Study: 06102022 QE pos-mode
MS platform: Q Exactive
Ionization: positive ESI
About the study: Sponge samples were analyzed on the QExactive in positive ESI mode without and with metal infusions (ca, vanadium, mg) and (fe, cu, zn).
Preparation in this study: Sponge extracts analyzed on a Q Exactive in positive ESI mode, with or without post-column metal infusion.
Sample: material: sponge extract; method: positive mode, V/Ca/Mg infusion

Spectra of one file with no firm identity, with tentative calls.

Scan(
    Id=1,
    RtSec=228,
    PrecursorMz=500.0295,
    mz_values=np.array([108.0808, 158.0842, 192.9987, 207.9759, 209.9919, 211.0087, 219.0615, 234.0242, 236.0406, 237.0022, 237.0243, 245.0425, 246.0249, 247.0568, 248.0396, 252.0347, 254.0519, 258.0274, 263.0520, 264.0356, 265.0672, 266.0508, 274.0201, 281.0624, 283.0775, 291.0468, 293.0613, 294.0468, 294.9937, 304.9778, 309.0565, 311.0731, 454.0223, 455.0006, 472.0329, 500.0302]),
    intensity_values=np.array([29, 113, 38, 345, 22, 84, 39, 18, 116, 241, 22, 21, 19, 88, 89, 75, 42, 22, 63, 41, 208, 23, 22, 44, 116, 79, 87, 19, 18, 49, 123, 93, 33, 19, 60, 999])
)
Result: Probably not a sample metabolite as such: iron adduct ion, FeC18H22NO10S+.

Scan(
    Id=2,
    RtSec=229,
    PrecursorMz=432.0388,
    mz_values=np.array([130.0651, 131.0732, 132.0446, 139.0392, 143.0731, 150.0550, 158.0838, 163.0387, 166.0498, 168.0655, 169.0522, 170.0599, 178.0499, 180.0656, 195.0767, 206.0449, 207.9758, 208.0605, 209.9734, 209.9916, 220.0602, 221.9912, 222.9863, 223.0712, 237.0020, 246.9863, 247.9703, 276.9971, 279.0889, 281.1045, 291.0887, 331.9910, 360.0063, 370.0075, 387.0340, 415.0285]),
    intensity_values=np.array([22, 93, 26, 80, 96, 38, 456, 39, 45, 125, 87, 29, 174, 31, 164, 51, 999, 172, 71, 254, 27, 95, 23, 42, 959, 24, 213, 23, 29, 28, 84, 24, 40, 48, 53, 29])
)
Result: Low-mass fragments fit 168.0655 C8H10NO3+, 139.0392 C7H7O3+. No confident formula. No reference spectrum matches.

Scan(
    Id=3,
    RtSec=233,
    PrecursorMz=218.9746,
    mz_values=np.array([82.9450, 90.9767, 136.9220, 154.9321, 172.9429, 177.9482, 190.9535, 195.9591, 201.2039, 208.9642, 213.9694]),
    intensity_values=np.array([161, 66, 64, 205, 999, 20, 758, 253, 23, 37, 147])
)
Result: Likely inorganic or metal-containing ion.
